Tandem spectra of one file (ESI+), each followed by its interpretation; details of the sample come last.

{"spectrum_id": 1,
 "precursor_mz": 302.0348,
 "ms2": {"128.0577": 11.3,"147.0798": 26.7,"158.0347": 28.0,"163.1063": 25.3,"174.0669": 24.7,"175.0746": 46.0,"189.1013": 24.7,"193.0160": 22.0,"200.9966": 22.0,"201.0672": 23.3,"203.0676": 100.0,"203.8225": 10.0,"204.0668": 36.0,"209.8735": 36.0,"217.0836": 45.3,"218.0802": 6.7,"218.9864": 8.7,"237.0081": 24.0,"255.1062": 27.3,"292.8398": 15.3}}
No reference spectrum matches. Candidate ion formulas, none certain: C11H13ClN3O3S+ (score 0.17, explains 74%). Retention 4.4 min.

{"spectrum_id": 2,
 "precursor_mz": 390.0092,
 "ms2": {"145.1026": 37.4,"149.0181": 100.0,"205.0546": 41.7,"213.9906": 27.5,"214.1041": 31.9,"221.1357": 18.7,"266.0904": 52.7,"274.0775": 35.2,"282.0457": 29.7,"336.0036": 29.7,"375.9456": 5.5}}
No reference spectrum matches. Candidate ion formulas, none certain: C15H14FKN3O2S2+ (score 0.82, explains 90%). If right, neutral C15H14FN3O2S2, [M+K]+. Assuming C15H14FKN3O2S2+: assigned ions: 266.0904 C15H12N3O2+, 214.1041 C14H13FN+, 213.9906 C7H5FN3S2+, 205.0546 C9H11FKN2+. Retention 4.3 min.

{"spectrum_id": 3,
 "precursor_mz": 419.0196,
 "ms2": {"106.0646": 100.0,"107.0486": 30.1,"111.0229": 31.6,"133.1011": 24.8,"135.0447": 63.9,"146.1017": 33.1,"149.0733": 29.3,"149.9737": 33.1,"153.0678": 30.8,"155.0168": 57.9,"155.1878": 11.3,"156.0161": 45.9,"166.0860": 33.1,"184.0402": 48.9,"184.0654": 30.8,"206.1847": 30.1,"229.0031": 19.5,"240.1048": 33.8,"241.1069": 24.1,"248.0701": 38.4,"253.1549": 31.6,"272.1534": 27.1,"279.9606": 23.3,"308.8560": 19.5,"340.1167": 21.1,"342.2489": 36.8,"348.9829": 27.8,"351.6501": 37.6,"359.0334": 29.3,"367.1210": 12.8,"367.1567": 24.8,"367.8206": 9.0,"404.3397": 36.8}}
Ion formula probably C19H13Cl2N2O5+. Retention 4.9 min.

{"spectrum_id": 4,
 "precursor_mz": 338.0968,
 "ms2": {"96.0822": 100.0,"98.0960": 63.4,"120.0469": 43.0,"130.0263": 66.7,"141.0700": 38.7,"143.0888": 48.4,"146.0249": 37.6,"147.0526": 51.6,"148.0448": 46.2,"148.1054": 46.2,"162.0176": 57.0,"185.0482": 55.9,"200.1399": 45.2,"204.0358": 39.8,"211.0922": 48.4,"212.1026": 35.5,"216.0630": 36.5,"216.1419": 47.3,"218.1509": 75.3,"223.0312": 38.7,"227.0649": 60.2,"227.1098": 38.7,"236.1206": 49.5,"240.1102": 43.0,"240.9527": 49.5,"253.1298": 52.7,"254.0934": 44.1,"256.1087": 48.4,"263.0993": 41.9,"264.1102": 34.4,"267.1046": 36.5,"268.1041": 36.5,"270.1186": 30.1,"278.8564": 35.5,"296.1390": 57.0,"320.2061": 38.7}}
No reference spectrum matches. No formula scored well. Fragments with one fitting formula: 98.0960 C6H12N+, 96.0822 C6H10N+. Retention 4.2 min.

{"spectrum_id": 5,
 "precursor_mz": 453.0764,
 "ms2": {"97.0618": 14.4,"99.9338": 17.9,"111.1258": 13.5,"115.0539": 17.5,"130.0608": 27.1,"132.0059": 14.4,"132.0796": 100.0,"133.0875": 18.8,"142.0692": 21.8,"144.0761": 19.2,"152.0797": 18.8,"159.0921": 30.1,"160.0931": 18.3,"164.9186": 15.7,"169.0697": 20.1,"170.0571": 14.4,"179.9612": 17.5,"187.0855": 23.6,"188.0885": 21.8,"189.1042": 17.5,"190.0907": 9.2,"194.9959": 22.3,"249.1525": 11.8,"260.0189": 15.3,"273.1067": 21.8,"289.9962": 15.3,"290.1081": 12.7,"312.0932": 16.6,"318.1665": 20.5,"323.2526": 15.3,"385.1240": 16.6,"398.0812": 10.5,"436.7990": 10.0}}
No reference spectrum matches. Candidate ion formulas, none certain: C17H23ClKN4O4S+ (score 0.31, explains 100%). Retention 4.4 min.

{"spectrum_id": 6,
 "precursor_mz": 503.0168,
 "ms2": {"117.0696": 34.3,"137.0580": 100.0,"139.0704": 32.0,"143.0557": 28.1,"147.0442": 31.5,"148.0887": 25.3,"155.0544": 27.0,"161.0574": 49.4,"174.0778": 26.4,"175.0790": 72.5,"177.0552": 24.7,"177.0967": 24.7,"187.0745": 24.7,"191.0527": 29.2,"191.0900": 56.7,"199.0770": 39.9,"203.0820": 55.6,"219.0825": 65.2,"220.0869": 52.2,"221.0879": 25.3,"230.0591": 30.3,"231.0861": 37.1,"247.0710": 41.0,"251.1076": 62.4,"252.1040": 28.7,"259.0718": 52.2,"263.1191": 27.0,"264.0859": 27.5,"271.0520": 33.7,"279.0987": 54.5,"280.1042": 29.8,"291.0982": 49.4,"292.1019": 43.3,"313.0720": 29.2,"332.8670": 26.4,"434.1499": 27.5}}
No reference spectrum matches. Candidate ion formulas, none certain: C12H17N4O14P2+ (score 0.09, explains 100%). Retention 3.6 min.

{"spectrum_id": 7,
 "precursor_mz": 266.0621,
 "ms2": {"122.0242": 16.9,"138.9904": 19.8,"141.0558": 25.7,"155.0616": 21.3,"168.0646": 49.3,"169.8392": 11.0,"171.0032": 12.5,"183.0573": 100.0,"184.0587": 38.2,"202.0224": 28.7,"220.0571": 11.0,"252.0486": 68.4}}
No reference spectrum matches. Candidate ion formulas, none certain: C8H16N3O3S2+ (score 0.18, explains 88%). Mass differences fit CH2O2 to 220.0571. Retention 4.8 min.

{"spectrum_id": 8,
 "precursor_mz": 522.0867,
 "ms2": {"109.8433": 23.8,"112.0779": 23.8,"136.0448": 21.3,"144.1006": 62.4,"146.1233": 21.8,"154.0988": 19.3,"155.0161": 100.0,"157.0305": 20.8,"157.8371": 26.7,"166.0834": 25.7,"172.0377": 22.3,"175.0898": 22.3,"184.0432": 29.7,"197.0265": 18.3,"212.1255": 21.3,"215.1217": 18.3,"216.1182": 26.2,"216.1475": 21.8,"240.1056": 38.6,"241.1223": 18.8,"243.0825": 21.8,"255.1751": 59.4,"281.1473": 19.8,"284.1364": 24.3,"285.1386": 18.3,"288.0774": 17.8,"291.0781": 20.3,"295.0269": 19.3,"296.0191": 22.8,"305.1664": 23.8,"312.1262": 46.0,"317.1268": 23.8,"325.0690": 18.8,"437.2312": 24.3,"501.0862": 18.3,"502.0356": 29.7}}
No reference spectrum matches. Candidate ion formulas, none certain: C14H26N3O14P2+ (score 0.12, explains 82%). Fragments with one fitting formula: 112.0779 C6H10NO+. Retention 5.0 min.

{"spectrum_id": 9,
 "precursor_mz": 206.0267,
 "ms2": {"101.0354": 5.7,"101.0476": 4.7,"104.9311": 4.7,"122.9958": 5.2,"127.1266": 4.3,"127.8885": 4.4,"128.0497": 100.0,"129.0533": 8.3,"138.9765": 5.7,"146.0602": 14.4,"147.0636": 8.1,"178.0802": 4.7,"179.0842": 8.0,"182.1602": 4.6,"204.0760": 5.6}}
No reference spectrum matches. Candidate ion formulas, none certain: C10H8NO2S+ (score 0.14, explains 30%). Retention 4.7 min.

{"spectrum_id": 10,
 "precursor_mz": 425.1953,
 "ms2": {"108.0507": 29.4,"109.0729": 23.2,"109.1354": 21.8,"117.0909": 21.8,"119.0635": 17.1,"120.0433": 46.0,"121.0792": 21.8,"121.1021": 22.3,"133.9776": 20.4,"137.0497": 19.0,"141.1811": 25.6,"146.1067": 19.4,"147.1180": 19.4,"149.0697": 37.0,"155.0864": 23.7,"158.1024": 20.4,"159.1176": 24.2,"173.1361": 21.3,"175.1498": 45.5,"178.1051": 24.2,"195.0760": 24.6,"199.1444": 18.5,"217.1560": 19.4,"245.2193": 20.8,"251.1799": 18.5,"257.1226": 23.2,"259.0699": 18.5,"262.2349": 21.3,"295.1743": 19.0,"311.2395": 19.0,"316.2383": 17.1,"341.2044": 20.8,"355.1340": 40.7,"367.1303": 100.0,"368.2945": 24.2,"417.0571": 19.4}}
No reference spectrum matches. No formula scored well. Fragments with one fitting formula: 121.1021 C9H13+. Retention 4.9 min.

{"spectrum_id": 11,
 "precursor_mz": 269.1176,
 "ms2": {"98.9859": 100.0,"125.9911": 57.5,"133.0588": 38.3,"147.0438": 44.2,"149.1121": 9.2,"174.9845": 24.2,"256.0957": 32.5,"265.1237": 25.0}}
Ion formula probably C17H17O3+. This scan alone may not settle the call. Some main peaks are unassigned, so the spectrum may be mixed. Retention 6.0 min.

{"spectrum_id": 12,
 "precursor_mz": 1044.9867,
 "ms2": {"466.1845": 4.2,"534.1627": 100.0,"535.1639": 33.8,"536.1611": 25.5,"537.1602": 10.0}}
Ion formula probably C67H130NO6+. Some main peaks are unassigned, so the spectrum may be mixed. Retention 5.5 min.

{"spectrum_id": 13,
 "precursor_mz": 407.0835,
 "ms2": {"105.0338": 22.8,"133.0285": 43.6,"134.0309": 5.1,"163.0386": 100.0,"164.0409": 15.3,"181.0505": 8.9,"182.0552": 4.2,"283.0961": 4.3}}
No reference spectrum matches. Candidate ion formulas, none certain: C17H19N4O4S2+ (score 0.17, explains 88%). Retention 7.1 min.

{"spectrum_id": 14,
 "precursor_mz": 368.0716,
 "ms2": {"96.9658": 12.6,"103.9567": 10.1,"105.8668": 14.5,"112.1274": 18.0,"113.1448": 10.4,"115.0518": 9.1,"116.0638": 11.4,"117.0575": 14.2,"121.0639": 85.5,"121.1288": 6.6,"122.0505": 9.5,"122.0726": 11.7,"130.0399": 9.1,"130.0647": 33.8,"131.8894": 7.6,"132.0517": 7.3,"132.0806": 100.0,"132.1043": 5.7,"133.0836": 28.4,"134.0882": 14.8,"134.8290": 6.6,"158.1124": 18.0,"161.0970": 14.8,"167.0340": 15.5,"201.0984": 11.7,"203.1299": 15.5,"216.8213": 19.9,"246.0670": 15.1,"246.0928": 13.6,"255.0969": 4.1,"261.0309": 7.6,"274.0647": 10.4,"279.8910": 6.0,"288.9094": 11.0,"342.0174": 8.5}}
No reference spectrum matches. Candidate ion formulas, none certain: C15H18N3O4S2+ (score 0.19, explains 83%). Retention 3.7 min.

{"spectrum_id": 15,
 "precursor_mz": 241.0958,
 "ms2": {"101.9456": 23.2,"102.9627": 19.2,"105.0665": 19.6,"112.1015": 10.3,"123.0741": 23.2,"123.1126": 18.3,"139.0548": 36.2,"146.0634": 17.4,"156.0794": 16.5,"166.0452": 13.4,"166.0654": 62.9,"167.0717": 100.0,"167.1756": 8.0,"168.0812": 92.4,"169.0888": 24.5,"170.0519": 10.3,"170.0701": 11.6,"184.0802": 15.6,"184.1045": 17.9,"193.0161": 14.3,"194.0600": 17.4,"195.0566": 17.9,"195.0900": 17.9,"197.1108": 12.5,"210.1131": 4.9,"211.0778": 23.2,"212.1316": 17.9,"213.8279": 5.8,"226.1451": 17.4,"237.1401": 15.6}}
Likely formula C14H12N2O2 ([M+H]+, ion C14H13N2O2+). Retention 5.5 min.
Peak assignments: 195.0900 C13H11N2+ loss of CH2O2; 195.0566 C12H7N2O+ loss of C2H6O; 194.0600 C13H8NO+ loss of CH5NO; 168.0812 C12H10N+ loss of C2H3NO2; 166.0654 C12H8N+ loss of C2H5NO2; 156.0794 C11H10N+ loss of C3H3NO2; 139.0548 C11H7+ loss of C3H6N2O2

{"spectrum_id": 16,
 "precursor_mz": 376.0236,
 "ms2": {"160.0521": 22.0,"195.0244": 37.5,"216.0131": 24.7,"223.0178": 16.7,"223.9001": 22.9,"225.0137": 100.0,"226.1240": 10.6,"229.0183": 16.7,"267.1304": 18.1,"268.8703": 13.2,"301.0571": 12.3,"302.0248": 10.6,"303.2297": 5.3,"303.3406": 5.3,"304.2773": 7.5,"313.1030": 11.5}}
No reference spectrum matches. Candidate ion formulas, none certain: C11H10N3O12+ (score 0.10, explains 55%). Mass differences fit C2H2O3 to 302.0248. Retention 5.3 min.

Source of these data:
Instrument: maXis
Preparation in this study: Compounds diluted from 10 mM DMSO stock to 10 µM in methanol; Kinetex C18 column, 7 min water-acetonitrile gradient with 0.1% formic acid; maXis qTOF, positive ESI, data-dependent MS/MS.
Material: natural product library compound MLS000563041
Method: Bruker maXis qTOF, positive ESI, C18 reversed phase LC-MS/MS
Run type: standard
Project: NIH Natural Products Library
